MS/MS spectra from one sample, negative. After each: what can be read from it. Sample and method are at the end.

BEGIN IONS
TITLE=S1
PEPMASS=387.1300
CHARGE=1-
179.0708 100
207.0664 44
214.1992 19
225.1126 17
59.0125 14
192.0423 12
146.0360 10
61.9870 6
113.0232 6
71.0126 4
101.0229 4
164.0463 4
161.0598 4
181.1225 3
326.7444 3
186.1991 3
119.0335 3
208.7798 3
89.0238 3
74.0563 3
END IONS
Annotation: C17H23O10-; most likely C17H24O10 as [M-H]-. No structure assigned. Confidence 0.86. Observed at 4.4 min. Energy setting: 30.
Annotated peaks: 59.0125 C2H3O2- | 71.0126 C3H3O2- | 101.0229 C4H5O3- | 113.0232 C5H5O3- | 161.0598 C10H9O2- | 179.0708 C10H11O3- | 207.0664 C11H11O4- (C6H12O6 lost) | 225.1126 C12H17O4- (C5H6O6 lost)

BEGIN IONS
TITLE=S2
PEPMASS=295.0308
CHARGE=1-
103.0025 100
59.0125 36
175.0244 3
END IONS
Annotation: Ion formula probably C9H11O11-. A better scan would help confirm this. Confidence 0.88. Observed at 4.5 min. Energy setting: 30.
Annotated peaks: 59.0125 C2H3O2- | 103.0025 C3H3O4- (C6H8O7 lost)
Ranked candidates for C9H12O11 [M-H]-: 10% O=C1OC(O)(CO)C(=O)OC(O)(CO)C(=O)OC1CO | 5% O=COC1OC(OC(C(=O)O)C(=O)O)C(O)C(O)C1O | 85% other

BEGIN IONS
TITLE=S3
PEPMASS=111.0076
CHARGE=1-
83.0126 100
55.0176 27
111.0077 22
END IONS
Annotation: C5H3O3-; most likely C5H4O3 as [M-H]-. No structure assigned. Confidence 0.77. Observed at 4.5 min. Energy setting: 30.
Annotated peaks: 55.0176 C3H3O- (C2O2 lost) | 83.0126 C4H3O2- (CO lost) | 111.0077 precursor
Ranked candidates for C5H4O3 [M-H]-: 17% 3-hydroxy-2H-pyran-2-one, O=c1occcc1O | 3% 3-Hydroxy-4H-pyran-4-one, O=c1ccocc1O | 80% other

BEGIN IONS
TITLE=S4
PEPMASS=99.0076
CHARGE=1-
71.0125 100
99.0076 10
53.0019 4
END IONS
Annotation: Ion formula C4H3O3-; adduct and structure open. A better scan would help confirm this. Confidence 0.98. Observed at 4.5 min. Energy setting: 30.
Annotated peaks: 53.0019 C3HO- (CH2O2 lost) | 71.0125 C3H3O2- (CO lost) | 99.0076 precursor

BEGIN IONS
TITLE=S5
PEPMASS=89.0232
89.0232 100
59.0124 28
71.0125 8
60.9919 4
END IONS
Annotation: C3H5O3-; most likely C3H6O3 as [M-H]-. No structure assigned. Confidence 0.89. Observed at 4.4 min. Energy setting: 30.
Annotated peaks: 59.0124 C2H3O2- (CH2O lost) | 60.9919 CHO3- (C2H4 lost) | 71.0125 C3H3O2- (H2O lost) | 89.0232 precursor
Ranked candidates for C3H6O3 [M-H]-: 25% 3-hydroxypropionic acid, O=C(O)CCO | 14% Dihydroxyacetone, O=C(CO)CO | 3% oxetane-2,2-diol, OC1(O)CCO1 | 58% other

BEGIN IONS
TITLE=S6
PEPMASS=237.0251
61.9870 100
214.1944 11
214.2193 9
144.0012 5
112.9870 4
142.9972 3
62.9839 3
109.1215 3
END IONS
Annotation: Likely inorganic or metal-containing ion. Confidence 0.80. Observed at 4.5 min. Energy setting: 30.

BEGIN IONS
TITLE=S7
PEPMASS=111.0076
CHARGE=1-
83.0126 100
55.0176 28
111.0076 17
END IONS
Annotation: C5H3O3-; most likely C5H4O3 as [M-H]-. No structure assigned. A better scan would help confirm this. Confidence 0.82. Observed at 4.4 min. Energy setting: 30.
Annotated peaks: 55.0176 C3H3O- (C2O2 lost) | 83.0126 C4H3O2- (CO lost) | 111.0076 precursor

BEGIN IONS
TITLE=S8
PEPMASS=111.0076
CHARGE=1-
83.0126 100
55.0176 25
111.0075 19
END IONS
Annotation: C5H3O3-; most likely C5H4O3 as [M-H]-. No structure assigned. A better scan would help confirm this. Confidence 0.82. Observed at 4.5 min. Energy setting: 30.
Annotated peaks: 55.0176 C3H3O- (C2O2 lost) | 83.0126 C4H3O2- (CO lost) | 111.0075 precursor

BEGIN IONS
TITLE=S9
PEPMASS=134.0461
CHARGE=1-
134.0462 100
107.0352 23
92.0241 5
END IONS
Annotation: Tentatively Adenine, Nc1nc[nH]c2ncnc1-2 (C5H5N5, [M-H]-). A better scan would help confirm this. Confidence 0.64. Observed at 4.5 min. Energy setting: 30.
Annotated peaks: 92.0241 C4H2N3- (CH2N2 lost) | 107.0352 C4H3N4- (HCN lost) | 134.0462 precursor
Ranked candidates for C5H5N5 [M-H]-: 64% Adenine, Nc1nc[nH]c2ncnc1-2 | 5% 3H-imidazo[4,5-b]pyrazin-5-amine, Nc1cnc2nc[nH]c2n1 | 4% 2-Aminopurine, Nc1ncc2[nH]cnc2n1 | 4% 4-amino-1H-imidazole-5-carboximidoyl isocyanide, [C-]#[N+]C(=N)c1[nH]cnc1N | 23% other

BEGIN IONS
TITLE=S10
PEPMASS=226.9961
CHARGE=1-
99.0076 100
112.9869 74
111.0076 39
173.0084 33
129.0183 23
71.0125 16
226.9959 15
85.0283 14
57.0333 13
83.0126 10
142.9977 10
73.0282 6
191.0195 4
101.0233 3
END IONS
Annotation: C6H8ClO7-; most likely C6H9ClO7 as [M-H]-. No structure assigned. Confidence 0.81. Observed at 4.5 min. Energy setting: 30.
Annotated peaks: 57.0333 C3H5O- (C3H3ClO6 lost) | 71.0125 C3H3O2- (C3H5ClO5 lost) | 73.0282 C3H5O2- (C3H3ClO5 lost) | 83.0126 C4H3O2- (C2H5ClO5 lost) | 85.0283 C4H5O2- (C2H3ClO5 lost) | 99.0076 C4H3O3- (C2H5ClO4 lost) | 111.0076 C5H3O3- (CH5ClO4 lost) | 112.9869 C4HO4- (C2H7ClO3 lost) | 129.0183 C5H5O4- (CH3ClO3 lost) | 142.9977 C5H3O5- (CH5ClO2 lost) | 173.0084 C6H5O6- (H3ClO lost) | 191.0195 C6H7O7- (HCl lost) | 226.9959 precursor
Ranked candidates: 8% O=C1OC(C(O)CO)C2(O)OC12O as [M+Cl]- | 7% 5-[(1S)-1,2-dihydroxyethyl]-4-hydroperoxyoxolane-2,3-dione, O=C1OC(C(O)CO)C(OO)C1=O as [M+Cl]- | 6% 5-[(1S)-1,2-dihydroxyethyl]-3,3-dihydroxyoxolane-2,4-dione, O=C1OC(C(O)CO)C(=O)C1(O)O as [M+Cl]- | 4% O=C(O)C(O)C(O)C(Cl)C(O)C(=O)O as [M-H]- (in silico) | 75% other

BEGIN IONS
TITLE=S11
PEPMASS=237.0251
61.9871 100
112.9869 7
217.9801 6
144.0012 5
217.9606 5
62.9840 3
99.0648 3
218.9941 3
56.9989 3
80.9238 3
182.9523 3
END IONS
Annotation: Likely inorganic or metal-containing ion. Confidence 0.80. Observed at 4.5 min. Energy setting: 30.

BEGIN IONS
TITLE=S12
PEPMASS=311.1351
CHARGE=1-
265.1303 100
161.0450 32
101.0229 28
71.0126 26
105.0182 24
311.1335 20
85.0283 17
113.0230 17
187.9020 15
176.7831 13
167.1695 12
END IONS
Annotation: Ion formula C12H23O9-; adduct and structure open. Confidence 0.97. Observed at 4.5 min. Energy setting: 30.
Annotated peaks: 71.0126 C3H3O2- | 85.0283 C4H5O2- | 101.0229 C4H5O3- | 105.0182 C3H5O4- | 113.0230 C5H5O3- (C7H18O6 lost) | 161.0450 C6H9O5- (C6H14O4 lost) | 311.1335 precursor

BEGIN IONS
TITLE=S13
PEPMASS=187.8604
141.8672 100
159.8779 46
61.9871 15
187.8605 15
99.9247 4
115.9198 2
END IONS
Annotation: Likely inorganic or metal-containing ion. Confidence 0.80. Observed at 4.5 min. Energy setting: 30.

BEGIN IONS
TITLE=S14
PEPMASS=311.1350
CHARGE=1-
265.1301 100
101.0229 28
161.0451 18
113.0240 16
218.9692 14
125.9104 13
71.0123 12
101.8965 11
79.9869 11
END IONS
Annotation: Ion formula probably C12H23O9-. A better scan would help confirm this. Observed at 4.4 min. Energy setting: 30.

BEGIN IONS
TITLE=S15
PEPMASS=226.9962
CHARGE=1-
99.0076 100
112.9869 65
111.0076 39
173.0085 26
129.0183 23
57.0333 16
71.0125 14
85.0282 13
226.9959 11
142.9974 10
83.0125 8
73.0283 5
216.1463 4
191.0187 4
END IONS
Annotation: C6H8ClO7-; most likely C6H9ClO7 as [M-H]-. No structure assigned. Confidence 0.81. Observed at 4.4 min. Energy setting: 30.
Annotated peaks: 57.0333 C3H5O- (C3H3ClO6 lost) | 71.0125 C3H3O2- (C3H5ClO5 lost) | 73.0283 C3H5O2- (C3H3ClO5 lost) | 83.0125 C4H3O2- (C2H5ClO5 lost) | 85.0282 C4H5O2- (C2H3ClO5 lost) | 99.0076 C4H3O3- (C2H5ClO4 lost) | 111.0076 C5H3O3- (CH5ClO4 lost) | 112.9869 C4HO4- (C2H7ClO3 lost) | 129.0183 C5H5O4- (CH3ClO3 lost) | 142.9974 C5H3O5- (CH5ClO2 lost) | 173.0085 C6H5O6- (H3ClO lost) | 191.0187 C6H7O7- (HCl lost) | 226.9959 precursor
Ranked candidates: 8% O=C1OC(C(O)CO)C2(O)OC12O as [M+Cl]- | 7% 5-[(1S)-1,2-dihydroxyethyl]-4-hydroperoxyoxolane-2,3-dione, O=C1OC(C(O)CO)C(OO)C1=O as [M+Cl]- | 6% 5-[(1S)-1,2-dihydroxyethyl]-3,3-dihydroxyoxolane-2,4-dione, O=C1OC(C(O)CO)C(=O)C1(O)O as [M+Cl]- | 4% O=C(O)C(O)C(O)C(Cl)C(O)C(=O)O as [M-H]- (in silico) | 75% other

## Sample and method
Source: Arabidopsis thaliana
MS platform: Thermo Q Exactive HF hybrid Orbitrap
Preparation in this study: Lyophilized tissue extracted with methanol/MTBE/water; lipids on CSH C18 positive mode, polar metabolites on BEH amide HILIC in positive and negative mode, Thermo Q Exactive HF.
Method: HILIC amide, negative mode
Material: plant tissue
Dataset: Arabidopsis Nit1 knockout metabolomics
